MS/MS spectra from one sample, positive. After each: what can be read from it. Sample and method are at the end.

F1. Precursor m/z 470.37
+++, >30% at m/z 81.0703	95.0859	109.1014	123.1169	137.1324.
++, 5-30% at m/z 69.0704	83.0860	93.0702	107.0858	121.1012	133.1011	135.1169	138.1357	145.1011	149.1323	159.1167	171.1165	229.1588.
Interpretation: Ion C31H49O3+, likely [M+H]+ of C31H48O3; structure open. What was isolated is the M+1 isotope of that ion. (p = 0.77). Observed at 6.6 min.

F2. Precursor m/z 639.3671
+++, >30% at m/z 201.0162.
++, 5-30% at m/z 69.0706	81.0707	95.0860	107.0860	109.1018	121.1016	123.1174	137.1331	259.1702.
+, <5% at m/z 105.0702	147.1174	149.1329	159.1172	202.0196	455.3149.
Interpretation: Fragments with one fitting formula: 137.1331 C10H17+, 109.1018 C8H13+, 107.0860 C8H11+, 95.0860 C7H11+, 69.0706 C5H9+. Observed at 7.0 min.

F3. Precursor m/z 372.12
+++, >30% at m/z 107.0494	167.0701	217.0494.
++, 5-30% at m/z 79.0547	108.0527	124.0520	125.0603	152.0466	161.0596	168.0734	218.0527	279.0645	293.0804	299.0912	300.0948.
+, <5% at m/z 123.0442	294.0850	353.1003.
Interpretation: Reads as calcium adduct ion (CaC14H24N2O7+). (p = 0.58). Observed at 6.7 min.

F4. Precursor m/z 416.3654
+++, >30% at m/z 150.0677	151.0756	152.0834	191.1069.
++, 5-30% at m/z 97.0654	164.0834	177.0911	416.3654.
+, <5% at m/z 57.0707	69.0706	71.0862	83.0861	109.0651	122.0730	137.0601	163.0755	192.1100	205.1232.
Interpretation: Fragments with one fitting formula: 97.0654 C6H9O+. Observed at 10.0 min.

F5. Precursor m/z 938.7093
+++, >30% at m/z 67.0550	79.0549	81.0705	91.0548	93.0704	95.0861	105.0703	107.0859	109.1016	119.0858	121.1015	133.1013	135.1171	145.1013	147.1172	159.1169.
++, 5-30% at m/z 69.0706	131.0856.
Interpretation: Fragments with one fitting formula: 131.0856 C10H11+, 119.0858 C9H11+, 109.1016 C8H13+, 107.0859 C8H11+, 105.0703 C8H9+, 95.0861 C7H11+, 93.0704 C7H9+, 91.0548 C7H7+, 81.0705 C6H9+, 79.0549 C6H7+, 69.0706 C5H9+. Possible markers: 91.0548 (benzyl or tropylium). Observed at 8.5 min.

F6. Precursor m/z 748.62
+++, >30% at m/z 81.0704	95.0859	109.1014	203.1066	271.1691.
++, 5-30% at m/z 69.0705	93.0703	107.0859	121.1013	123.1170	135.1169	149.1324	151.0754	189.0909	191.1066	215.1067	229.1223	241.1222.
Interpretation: Fragments with one fitting formula: 109.1014 C8H13+, 107.0859 C8H11+, 95.0859 C7H11+, 93.0703 C7H9+, 81.0704 C6H9+, 69.0705 C5H9+. Observed at 9.5 min.

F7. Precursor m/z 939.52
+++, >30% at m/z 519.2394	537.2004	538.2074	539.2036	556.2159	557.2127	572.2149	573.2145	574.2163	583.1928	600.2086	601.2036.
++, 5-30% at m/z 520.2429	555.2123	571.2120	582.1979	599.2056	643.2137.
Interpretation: Unknown. Observed at 10.3 min.

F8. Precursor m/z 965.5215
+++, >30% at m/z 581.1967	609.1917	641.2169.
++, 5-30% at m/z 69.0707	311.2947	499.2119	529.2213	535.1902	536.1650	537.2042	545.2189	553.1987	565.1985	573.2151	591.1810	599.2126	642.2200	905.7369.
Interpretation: Unassigned. Observed at 10.9 min.

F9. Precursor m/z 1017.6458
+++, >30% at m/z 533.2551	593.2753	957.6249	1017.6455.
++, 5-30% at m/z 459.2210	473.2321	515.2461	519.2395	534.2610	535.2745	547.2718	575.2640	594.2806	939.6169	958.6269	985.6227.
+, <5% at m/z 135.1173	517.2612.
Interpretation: No annotation. Observed at 10.7 min.

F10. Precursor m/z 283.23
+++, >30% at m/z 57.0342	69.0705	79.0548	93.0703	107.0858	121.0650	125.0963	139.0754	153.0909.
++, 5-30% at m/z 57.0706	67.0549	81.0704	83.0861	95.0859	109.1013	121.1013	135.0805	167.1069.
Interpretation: Fragments with one fitting formula: 83.0861 C6H11+, 81.0704 C6H9+, 79.0548 C6H7+, 69.0705 C5H9+, 67.0549 C5H7+, 57.0706 C4H9+, 57.0342 C3H5O+. Observed at 6.6 min.

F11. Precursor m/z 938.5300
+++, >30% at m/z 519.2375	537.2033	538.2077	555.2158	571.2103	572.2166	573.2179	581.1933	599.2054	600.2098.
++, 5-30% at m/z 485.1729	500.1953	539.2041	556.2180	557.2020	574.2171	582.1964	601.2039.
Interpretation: Unknown. Observed at 10.2 min.

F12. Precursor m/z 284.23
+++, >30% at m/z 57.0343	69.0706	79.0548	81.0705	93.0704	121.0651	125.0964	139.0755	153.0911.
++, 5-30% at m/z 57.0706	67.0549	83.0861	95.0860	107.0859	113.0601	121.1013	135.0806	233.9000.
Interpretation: Fragments with one fitting formula: 83.0861 C6H11+, 81.0705 C6H9+, 79.0548 C6H7+, 69.0706 C5H9+, 67.0549 C5H7+, 57.0706 C4H9+, 57.0343 C3H5O+. Observed at 6.6 min.

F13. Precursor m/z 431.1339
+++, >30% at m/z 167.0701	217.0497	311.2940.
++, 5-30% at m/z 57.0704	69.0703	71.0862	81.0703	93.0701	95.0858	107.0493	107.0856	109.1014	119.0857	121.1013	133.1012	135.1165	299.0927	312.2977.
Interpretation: Fragments with one fitting formula: 119.0857 C9H11+, 109.1014 C8H13+, 107.0856 C8H11+, 107.0493 C7H7O+, 95.0858 C7H11+, 93.0701 C7H9+, 81.0703 C6H9+, 71.0862 C5H11+, 69.0703 C5H9+, 57.0704 C4H9+. Observed at 6.7 min.

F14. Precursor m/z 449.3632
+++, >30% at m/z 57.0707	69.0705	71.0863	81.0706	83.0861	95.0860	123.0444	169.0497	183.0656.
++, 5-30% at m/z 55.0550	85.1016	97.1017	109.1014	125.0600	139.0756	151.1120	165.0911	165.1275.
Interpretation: Fragments with one fitting formula: 165.1275 C11H17O+, 151.1120 C10H15O+, 125.0600 C7H9O2+, 123.0444 C7H7O2+, 109.1014 C8H13+, 97.1017 C7H13+, 95.0860 C7H11+, 85.1016 C6H13+, 83.0861 C6H11+, 81.0706 C6H9+, 71.0863 C5H11+, 69.0705 C5H9+, 55.0550 C4H7+. Observed at 8.8 min.

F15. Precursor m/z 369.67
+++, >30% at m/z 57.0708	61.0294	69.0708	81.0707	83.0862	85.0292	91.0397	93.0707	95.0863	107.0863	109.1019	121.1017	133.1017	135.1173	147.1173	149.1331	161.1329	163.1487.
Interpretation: Fragments with one fitting formula: 163.1487 C12H19+, 109.1019 C8H13+, 107.0863 C8H11+, 95.0863 C7H11+, 93.0707 C7H9+, 91.0397 C3H7O3+, 83.0862 C6H11+. Observed at 6.1 min.

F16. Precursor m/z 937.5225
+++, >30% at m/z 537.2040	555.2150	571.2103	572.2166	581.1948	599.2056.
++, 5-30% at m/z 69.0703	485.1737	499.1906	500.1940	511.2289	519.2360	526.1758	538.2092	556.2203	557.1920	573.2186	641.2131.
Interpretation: Fragments with one fitting formula: 69.0703 C5H9+. Observed at 10.2 min.

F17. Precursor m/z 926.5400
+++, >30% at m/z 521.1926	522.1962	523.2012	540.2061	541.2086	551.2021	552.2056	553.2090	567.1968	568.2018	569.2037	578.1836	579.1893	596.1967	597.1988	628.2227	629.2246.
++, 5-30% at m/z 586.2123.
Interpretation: Not annotated. Observed at 10.9 min.

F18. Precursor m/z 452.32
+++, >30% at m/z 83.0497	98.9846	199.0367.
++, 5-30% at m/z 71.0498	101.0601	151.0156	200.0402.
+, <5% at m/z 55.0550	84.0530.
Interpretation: Fragments with one fitting formula: 101.0601 C5H9O2+, 83.0497 C5H7O+, 71.0498 C4H7O+. Observed at 7.9 min.

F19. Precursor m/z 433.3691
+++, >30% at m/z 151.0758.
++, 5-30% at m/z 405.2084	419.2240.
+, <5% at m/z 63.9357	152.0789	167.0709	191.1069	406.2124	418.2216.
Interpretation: Fragments with one fitting formula: 151.0758 C9H11O2+. Observed at 8.8 min.

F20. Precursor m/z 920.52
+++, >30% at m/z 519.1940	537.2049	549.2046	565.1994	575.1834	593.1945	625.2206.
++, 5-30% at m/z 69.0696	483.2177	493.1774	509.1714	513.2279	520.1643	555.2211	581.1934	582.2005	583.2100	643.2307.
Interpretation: Fragments with one fitting formula: 69.0696 C5H9+. Observed at 10.9 min.

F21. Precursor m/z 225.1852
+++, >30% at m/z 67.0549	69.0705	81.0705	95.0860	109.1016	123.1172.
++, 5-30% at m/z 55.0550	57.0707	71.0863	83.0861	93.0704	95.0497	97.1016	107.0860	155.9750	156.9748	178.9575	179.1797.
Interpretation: Fragments with one fitting formula: 109.1016 C8H13+, 107.0860 C8H11+, 97.1016 C7H13+, 95.0860 C7H11+, 95.0497 C6H7O+, 93.0704 C7H9+, 83.0861 C6H11+, 81.0705 C6H9+, 71.0863 C5H11+, 69.0705 C5H9+, 67.0549 C5H7+. Observed at 6.2 min.

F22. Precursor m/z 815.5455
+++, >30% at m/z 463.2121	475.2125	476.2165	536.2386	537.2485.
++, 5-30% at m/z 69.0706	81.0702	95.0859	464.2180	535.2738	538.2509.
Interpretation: Fragments with one fitting formula: 95.0859 C7H11+, 81.0702 C6H9+, 69.0706 C5H9+. Observed at 10.1 min.

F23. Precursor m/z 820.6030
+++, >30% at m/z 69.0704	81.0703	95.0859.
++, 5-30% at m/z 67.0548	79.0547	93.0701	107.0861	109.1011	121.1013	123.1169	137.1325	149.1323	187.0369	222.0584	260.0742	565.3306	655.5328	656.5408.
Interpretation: Fragments with one fitting formula: 137.1325 C10H17+, 109.1011 C8H13+, 107.0861 C8H11+, 95.0859 C7H11+, 93.0701 C7H9+, 81.0703 C6H9+, 79.0547 C6H7+, 69.0704 C5H9+, 67.0548 C5H7+. Observed at 10.9 min.

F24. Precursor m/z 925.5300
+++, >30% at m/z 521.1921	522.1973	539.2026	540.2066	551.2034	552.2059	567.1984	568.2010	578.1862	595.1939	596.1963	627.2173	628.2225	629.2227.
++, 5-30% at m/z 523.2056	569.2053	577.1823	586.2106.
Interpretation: Unknown. Observed at 10.8 min.

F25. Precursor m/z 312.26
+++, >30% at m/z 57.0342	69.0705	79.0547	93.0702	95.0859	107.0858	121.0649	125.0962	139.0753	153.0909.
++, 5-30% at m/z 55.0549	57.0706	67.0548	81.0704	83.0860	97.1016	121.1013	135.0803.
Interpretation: Fragments with one fitting formula: 107.0858 C8H11+, 97.1016 C7H13+, 95.0859 C7H11+, 93.0702 C7H9+, 83.0860 C6H11+, 81.0704 C6H9+, 79.0547 C6H7+, 69.0705 C5H9+, 67.0548 C5H7+, 57.0706 C4H9+, 57.0342 C3H5O+, 55.0549 C4H7+. Observed at 7.3 min.

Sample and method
Source: Euphorbiaceae
Instrument: Q-Exactive Plus
Preparation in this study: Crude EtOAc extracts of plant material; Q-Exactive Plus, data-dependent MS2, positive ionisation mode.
Method: Q-Exactive Plus, ddMS2, positive mode
Extract: ethyl acetate
Material: plant crude extract
Setting: New Caledonia
Title: New Caledonian Euphorbiaceae part1
Repository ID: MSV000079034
